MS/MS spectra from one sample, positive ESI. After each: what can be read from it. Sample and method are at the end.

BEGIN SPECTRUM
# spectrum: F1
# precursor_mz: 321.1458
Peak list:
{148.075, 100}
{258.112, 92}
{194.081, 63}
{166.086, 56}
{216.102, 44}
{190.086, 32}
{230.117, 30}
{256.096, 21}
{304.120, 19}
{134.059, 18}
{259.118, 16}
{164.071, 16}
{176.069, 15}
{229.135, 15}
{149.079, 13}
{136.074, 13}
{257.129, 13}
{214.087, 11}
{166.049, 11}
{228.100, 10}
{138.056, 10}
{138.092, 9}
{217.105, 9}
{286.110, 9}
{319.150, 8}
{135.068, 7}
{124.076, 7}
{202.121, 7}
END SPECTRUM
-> The ion is C16H21N2O5+. A better scan would help confirm this. (p = 0.91). Retention 4.4 min.
Annotated peaks: 304.120: C16H18NO5+ (loss of NH3) | 258.112: C15H16NO3+ (loss of CH5NO2) | 257.129: C15H17N2O2+ (loss of CH2O2 + H2O) | 256.096: C15H14NO3+ (loss of CH7NO2) | 230.117: C14H16NO2+ (loss of C2H5NO3) | 229.135: C14H17N2O+ (loss of C2H4O4) | 228.100: C14H14NO2+ (loss of C2H7NO3) | 216.102: C13H14NO2+ (loss of C3H7NO3) | 214.087: C13H12NO2+ (loss of C3H9NO3) | 202.121: C13H16NO+ (loss of C3H5NO4) | 194.081: C10H12NO3+ (loss of C6H9NO2) | 190.086: C11H12NO2+ (loss of C5H9NO3) | 176.069: C10H10NO2+ (loss of C6H11NO3) | 166.086: C9H12NO2+ (loss of C7H9NO3) | 166.049: C8H8NO3+ (loss of C8H13NO2) | 164.071: C9H10NO2+ (loss of C7H11NO3) | 148.075: C9H10NO+ (loss of C7H11NO4) | 138.092: C8H12NO+ (loss of C8H9NO4) | 138.056: C7H8NO2+ (loss of C9H13NO3) | 136.074: C8H10NO+ (loss of C8H11NO4) | 134.059: C8H8NO+ (loss of C8H13NO4) | 124.076: C7H10NO+ (loss of C9H11NO4)

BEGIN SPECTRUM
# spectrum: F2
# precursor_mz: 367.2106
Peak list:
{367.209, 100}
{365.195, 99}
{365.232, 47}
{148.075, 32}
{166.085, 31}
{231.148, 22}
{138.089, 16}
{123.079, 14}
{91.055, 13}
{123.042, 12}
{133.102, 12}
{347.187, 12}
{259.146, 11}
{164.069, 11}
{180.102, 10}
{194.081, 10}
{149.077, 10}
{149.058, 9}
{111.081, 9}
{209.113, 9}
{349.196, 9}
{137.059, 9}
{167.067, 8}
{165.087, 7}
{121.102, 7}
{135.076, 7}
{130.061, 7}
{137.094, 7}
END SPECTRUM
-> Ion formula probably C18H32NaO6+. A better scan would help confirm this. Retention 4.9 min.

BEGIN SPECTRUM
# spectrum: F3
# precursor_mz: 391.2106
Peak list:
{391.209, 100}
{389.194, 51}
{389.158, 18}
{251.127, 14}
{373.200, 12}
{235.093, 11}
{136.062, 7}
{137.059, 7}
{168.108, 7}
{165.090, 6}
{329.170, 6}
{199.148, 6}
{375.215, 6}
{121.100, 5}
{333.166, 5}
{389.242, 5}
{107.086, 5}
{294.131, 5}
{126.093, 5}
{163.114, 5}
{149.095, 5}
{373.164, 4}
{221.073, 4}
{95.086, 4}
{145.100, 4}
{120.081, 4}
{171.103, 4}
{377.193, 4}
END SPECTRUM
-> Ion formula probably C20H32NaO6+. A better scan would help confirm this. Retention 4.9 min.

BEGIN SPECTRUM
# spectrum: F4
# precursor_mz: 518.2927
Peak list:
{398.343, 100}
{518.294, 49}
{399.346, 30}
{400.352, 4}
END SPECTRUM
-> Ion formula probably C27H45NNaO5S+. Much of the strong signal is not assigned to this ion. Retention 4.6 min.

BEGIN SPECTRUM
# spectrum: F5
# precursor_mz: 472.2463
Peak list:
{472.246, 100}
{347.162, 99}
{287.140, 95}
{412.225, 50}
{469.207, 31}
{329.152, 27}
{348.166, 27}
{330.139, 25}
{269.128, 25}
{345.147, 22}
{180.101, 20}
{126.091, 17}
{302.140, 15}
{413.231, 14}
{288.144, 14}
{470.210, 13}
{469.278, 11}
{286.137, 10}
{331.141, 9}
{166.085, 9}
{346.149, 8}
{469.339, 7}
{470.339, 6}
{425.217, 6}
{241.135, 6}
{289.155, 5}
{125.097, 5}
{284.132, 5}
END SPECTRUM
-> Ion C25H34N3O6+, likely [M+H]+ of C25H33N3O6; structure open. Likely class: Tetrapyrroles and derivatives. (p = 0.89). Retention 4.9 min.
Annotated peaks: 472.246: precursor | 412.225: C23H30N3O4+ (loss of C2H4O2) | 329.152: C23H21O2+ (loss of C2H13N3O4) | 302.140: C17H20NO4+ (loss of C8H14N2O2) | 287.140: C16H19N2O3+ (loss of C9H15NO3) | 286.137: C12H20N3O5+ (loss of C13H14O) | 269.128: C16H17N2O2+ | 241.135: C15H17N2O+ | 180.101: C10H14NO2+ | 166.085: C9H12NO2+ | 126.091: C7H12NO+ | 125.097: C8H13O+

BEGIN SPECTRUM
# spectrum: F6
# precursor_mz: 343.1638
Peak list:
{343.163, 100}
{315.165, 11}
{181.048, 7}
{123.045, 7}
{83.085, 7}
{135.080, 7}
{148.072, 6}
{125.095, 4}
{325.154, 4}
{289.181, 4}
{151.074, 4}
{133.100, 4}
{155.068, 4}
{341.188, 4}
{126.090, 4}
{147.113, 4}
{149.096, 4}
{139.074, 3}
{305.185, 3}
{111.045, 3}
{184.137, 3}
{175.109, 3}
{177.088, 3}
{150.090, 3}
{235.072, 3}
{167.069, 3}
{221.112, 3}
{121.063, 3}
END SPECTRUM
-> Ion formula probably C17H24N2NaO4+. A better scan would help confirm this. (p = 0.73). Retention 4.5 min.
Annotated peaks: 343.163: precursor | 325.154: C17H22N2NaO3+ (loss of H2O) | 315.165: C16H24N2NaO3+ (loss of CO) | 221.112: C11H18NaO3+ (loss of C6H6N2O) | 151.074: C9H11O2+ (loss of C8H13N2NaO2) | 149.096: C10H13O+ (loss of C7H11N2NaO3) | 148.072: C7H11NNaO+ (loss of C10H13NO3) | 139.074: C8H11O2+ | 135.080: C9H11O+ | 133.100: C10H13+ | 123.045: C7H7O2+ | 111.045: C6H7O2+ | 83.085: C6H11+

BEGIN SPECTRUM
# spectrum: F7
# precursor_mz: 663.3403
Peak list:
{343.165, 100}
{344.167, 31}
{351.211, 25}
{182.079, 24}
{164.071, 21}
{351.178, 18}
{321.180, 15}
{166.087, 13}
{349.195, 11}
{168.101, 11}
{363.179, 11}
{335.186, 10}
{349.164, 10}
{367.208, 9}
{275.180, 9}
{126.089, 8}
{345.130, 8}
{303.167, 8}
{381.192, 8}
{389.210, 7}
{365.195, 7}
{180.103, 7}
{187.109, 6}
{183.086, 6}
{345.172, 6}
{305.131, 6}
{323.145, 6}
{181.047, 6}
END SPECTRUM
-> Ion C34H48N4NaO8+, likely [2M+Na]+ of C17H24N2O4; structure open. Another ion of the same compound would help confirm this. (p = 0.85). Retention 4.5 min.
Annotated peaks: 275.180: C21H23+ | 180.103: C10H14NO2+ | 166.087: C9H12NO2+ | 164.071: C9H10NO2+

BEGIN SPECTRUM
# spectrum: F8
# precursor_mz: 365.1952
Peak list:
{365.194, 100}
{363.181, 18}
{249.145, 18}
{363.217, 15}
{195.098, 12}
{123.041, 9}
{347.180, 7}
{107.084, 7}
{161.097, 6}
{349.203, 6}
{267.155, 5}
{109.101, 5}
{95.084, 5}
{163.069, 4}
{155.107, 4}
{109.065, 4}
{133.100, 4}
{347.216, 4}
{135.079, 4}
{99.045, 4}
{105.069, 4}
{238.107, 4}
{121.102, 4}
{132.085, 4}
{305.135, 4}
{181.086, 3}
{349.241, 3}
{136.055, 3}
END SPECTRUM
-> Ion formula probably C18H30NaO6+. A better scan would help confirm this. (p = 0.69). Retention 4.8 min.
Annotated peaks: 365.194: precursor | 347.180: C18H28NaO5+ (loss of H2O) | 305.135: C15H22NaO5+ (loss of C3H8O) | 267.155: C13H24NaO4+ (loss of C5H6O2) | 195.098: C9H16NaO3+ (loss of C9H14O3) | 181.086: C10H13O3+ (loss of C8H17NaO3) | 161.097: C11H13O+ | 155.107: C9H15O2+ | 133.100: C10H13+ | 123.041: C5H8NaO2+ | 121.102: C9H13+ | 109.101: C8H13+ | 109.065: C7H9O+ | 105.069: C8H9+ | 99.045: C5H7O2+

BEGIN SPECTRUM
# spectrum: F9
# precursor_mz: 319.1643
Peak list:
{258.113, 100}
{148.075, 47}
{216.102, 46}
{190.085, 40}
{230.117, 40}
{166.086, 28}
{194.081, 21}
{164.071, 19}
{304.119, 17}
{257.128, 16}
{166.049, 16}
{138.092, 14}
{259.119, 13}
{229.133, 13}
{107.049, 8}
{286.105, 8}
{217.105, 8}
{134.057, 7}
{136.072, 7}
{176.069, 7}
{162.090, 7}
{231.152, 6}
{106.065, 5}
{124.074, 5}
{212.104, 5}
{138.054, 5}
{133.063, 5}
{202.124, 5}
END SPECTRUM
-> Ion C17H23N2O4+, likely [M+H]+ of C17H22N2O4; structure open. A better scan would help confirm this. (p = 0.80). Retention 4.4 min.
Annotated peaks: 258.113: C15H16NO3+ (loss of C2H7NO) | 257.128: C15H17N2O2+ (loss of C2H6O2) | 230.117: C14H16NO2+ (loss of C3H7NO2) | 229.133: C14H17N2O+ (loss of C3H6O3) | 216.102: C13H14NO2+ (loss of C4H9NO2) | 212.104: C14H14NO+ (loss of C3H9NO3) | 202.124: C13H16NO+ (loss of C4H7NO3) | 194.081: C10H12NO3+ (loss of C7H11NO) | 190.085: C11H12NO2+ (loss of C6H11NO2) | 176.069: C10H10NO2+ (loss of C7H13NO2) | 166.086: C9H12NO2+ (loss of C8H11NO2) | 166.049: C8H8NO3+ (loss of C9H15NO) | 164.071: C9H10NO2+ (loss of C8H13NO2) | 162.090: C10H12NO+ (loss of C7H11NO3) | 148.075: C9H10NO+ (loss of C8H13NO3) | 138.092: C8H12NO+ (loss of C9H11NO3) | 138.054: C7H8NO2+ (loss of C10H15NO2) | 133.063: C9H9O+ (loss of C8H14N2O3) | 124.074: C7H10NO+ (loss of C10H13NO3) | 107.049: C7H7O+ | 106.065: C7H8N+

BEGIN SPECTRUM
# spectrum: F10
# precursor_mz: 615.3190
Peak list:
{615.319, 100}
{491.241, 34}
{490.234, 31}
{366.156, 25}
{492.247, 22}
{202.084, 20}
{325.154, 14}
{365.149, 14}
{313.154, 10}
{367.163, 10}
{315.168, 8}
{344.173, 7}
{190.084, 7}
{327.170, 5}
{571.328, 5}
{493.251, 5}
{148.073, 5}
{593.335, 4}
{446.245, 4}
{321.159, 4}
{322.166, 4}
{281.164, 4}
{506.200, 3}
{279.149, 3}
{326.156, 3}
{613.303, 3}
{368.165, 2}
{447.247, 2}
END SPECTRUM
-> [M+Na]+ of C33H44N4O6; best candidate, uncertain: Urobilinogen, CCC1=C(C)C(Cc2[nH]c(Cc3[nH]c(CC4NC(=O)C(C)=C4CC)c(C)c3CCC(=O)O)c(CCC(=O)O)c2C)NC1=O. Likely class: Tetrapyrroles and derivatives. (p = 0.60). Retention 4.6 min.
Annotated peaks: 615.319: precursor | 571.328: C32H44N4NaO4+ (loss of CO2) | 366.156: C22H21N3NaO+ | 279.149: C18H19N2O+
Chance of each structure for C33H44N4O6 [M+Na]+: Urobilinogen, CCC1=C(C)C(Cc2[nH]c(Cc3[nH]c(CC4NC(=O)C(C)=C4CC)c(C)c3CCC(=O)O)c(CCC(=O)O)c2C)NC1=O: 0.60 | CCC1=C(C)C(Cc2[nH]c(Cc3[nH]c(CC4NC(=O)C(CC)=C4C)c(C)c3CCC(=O)O)c(CCC(=O)O)c2C)NC1=O: 0.05 | other: 0.35

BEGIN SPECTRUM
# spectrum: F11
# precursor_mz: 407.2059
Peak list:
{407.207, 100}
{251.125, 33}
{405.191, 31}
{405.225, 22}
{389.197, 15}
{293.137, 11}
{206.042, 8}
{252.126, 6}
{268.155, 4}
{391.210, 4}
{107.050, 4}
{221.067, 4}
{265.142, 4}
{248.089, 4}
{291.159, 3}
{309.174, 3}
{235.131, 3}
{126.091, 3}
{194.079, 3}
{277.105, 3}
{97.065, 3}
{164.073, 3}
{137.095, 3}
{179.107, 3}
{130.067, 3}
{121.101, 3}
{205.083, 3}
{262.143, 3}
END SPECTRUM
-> Ion formula probably C20H32NaO7+. A better scan would help confirm this. Retention 4.8 min.

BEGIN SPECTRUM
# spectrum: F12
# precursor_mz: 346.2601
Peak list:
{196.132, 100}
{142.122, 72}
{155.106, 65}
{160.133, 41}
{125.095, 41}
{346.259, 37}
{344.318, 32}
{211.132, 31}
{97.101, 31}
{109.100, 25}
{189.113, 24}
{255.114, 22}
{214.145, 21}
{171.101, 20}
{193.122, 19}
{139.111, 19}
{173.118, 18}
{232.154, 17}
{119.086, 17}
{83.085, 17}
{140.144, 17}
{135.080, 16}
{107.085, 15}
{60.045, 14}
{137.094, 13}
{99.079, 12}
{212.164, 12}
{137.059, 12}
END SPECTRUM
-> Ion C18H36NO5+, likely [M+H]+ of C18H35NO5; structure open. (p = 0.81). Retention 4.6 min.
Annotated peaks: 346.259: precursor | 232.154: C11H22NO4+ (loss of C7H14O) | 214.145: C11H20NO3+ (loss of C7H16O2) | 212.164: C12H22NO2+ (loss of C6H14O3) | 173.118: C9H17O3+ (loss of C9H19NO2) | 171.101: C9H15O3+ (loss of C9H21NO2) | 160.133: C8H18NO2+ (loss of C10H18O3) | 155.106: C9H15O2+ (loss of C9H21NO3) | 142.122: C8H16NO+ | 140.144: C9H18N+ | 139.111: C9H15O+ | 137.094: C9H13O+ | 137.059: C8H9O2+ | 135.080: C9H11O+ | 125.095: C8H13O+ | 119.086: C9H11+ | 109.100: C8H13+ | 107.085: C8H11+ | 99.079: C6H11O+ | 97.101: C7H13+ | 83.085: C6H11+ | 60.045: C2H6NO+

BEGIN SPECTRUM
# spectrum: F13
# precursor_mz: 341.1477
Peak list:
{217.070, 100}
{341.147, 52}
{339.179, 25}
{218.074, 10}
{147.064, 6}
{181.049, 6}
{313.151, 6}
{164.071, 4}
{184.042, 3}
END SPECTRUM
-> Ion formula probably C17H22N2NaO4+. A better scan would help confirm this. (p = 0.77). Retention 4.4 min.
Annotated peaks: 313.151: C16H22N2NaO3+ (loss of CO) | 181.049: C9H9O4+ (loss of C8H13N2Na) | 164.071: C9H10NO2+ (loss of C8H12NNaO2) | 147.064: C6H11O4+ (loss of C11H11N2Na)

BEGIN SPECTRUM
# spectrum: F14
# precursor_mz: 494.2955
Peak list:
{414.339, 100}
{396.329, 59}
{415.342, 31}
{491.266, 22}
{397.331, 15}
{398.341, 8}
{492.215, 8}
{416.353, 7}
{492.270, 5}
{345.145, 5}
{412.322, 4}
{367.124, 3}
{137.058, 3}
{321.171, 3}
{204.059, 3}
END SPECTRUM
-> Ion C27H44NO5S+, likely [M+H]+ of C27H43NO5S; structure open. (p = 0.77). Retention 4.8 min.
Annotated peaks: 414.339: C27H44NO2+ (loss of SO3) | 412.322: C27H42NO2+ (loss of H2O3S) | 398.341: C27H44NO+ (loss of O4S) | 396.329: C27H42NO+ (loss of H2O4S)

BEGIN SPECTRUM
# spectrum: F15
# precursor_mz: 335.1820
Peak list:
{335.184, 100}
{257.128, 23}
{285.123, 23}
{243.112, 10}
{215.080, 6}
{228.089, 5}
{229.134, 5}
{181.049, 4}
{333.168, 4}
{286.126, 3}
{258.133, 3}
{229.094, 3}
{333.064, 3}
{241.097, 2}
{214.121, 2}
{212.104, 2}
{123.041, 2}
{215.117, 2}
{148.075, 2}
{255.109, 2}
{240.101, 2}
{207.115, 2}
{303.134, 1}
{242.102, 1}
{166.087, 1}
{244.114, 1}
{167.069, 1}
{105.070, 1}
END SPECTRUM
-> Ion formula probably C17H28NaO5+. A better scan would help confirm this. Retention 4.5 min.

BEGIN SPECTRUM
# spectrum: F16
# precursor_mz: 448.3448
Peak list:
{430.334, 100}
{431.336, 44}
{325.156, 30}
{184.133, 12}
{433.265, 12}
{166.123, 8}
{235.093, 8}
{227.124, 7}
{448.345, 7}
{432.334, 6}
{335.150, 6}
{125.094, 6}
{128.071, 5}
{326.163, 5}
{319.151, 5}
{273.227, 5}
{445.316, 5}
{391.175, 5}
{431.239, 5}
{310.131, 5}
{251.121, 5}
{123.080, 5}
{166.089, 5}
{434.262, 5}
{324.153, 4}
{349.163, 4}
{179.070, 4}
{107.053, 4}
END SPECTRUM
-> Ion formula probably C27H46NO4+. A better scan would help confirm this. (p = 0.83). Retention 4.6 min.
Annotated peaks: 448.345: precursor | 430.334: C27H44NO3+ (loss of H2O) | 184.133: C10H18NO2+ | 179.070: C10H11O3+ | 166.123: C10H16NO+ | 128.071: C6H10NO2+ | 125.094: C8H13O+ | 123.080: C8H11O+

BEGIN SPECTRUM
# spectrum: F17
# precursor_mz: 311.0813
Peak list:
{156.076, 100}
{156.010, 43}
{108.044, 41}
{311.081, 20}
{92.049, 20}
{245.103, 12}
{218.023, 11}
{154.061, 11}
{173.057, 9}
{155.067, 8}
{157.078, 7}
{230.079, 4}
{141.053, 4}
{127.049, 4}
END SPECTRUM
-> Likely Sulfadimethoxine, COc1cc(NS(=O)(=O)c2ccc(N)cc2)nc(OC)n1 (C12H14N4O4S, [M+H]+). Likely class: Benzene and substituted derivatives. (p = 0.79). Retention 4.4 min.
Annotated peaks: 311.081: precursor | 245.103: C12H13N4O2+ (loss of H2O2S) | 218.023: C6H8N3O4S+ (loss of C6H7N) | 156.076: C6H10N3O2+ (loss of C6H5NO2S) | 156.010: C6H6NO2S+ (loss of C6H9N3O2) | 154.061: C6H8N3O2+ (loss of C6H7NO2S) | 127.049: C5H7N2O2+ (loss of C7H8N2O2S) | 108.044: C6H6NO+ | 92.049: C6H6N+
Chance of each structure for C12H14N4O4S [M+H]+: Sulfadimethoxine, COc1cc(NS(=O)(=O)c2ccc(N)cc2)nc(OC)n1: 0.79 | sulphamoprine, COc1cc(OC)nc(NS(=O)(=O)c2ccc(N)cc2)n1: 0.09 | Sulfadoxine, COc1ncnc(NS(=O)(=O)c2ccc(N)cc2)c1OC: 0.05 | other: 0.07

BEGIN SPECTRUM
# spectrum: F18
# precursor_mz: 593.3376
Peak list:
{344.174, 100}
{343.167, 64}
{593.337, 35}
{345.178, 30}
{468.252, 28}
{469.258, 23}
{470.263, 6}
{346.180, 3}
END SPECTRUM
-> Ion C33H45N4O6+, likely [M+H]+ of C33H44N4O6; structure open. Likely class: Tetrapyrroles and derivatives. (p = 0.73). Retention 4.6 min.
Annotated peaks: 593.337: precursor | 469.258: C28H37O6+ (loss of C5H8N4) | 344.174: C22H22N3O+
Chance of each structure for C33H44N4O6 [M+H]+: CCC1=C(C)C(Cc2[nH]c(C=C3N=C(CC4NC(=O)C(C)C4CC)C(C)=C3CCC(=O)O)c(CCC(=O)O)c2C)NC1=O (in silico): 0.16 | other: 0.84

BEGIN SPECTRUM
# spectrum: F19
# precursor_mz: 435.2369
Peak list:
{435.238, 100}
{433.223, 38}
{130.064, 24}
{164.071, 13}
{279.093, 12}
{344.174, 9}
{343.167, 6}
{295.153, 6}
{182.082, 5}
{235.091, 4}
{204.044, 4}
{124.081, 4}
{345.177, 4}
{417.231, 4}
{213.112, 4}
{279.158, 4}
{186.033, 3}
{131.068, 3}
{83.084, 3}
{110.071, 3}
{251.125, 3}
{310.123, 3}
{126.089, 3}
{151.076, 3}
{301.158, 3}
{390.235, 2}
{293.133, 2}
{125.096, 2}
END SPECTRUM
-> Ion formula probably C22H36NaO7+. A better scan would help confirm this. Retention 4.9 min.

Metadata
Species: Homo sapiens
Instrument: maXis
Study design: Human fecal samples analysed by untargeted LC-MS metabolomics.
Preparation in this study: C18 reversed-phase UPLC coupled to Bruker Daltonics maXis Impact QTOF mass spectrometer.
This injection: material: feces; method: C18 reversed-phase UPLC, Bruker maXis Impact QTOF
Data set: ONR - Human- QTOF
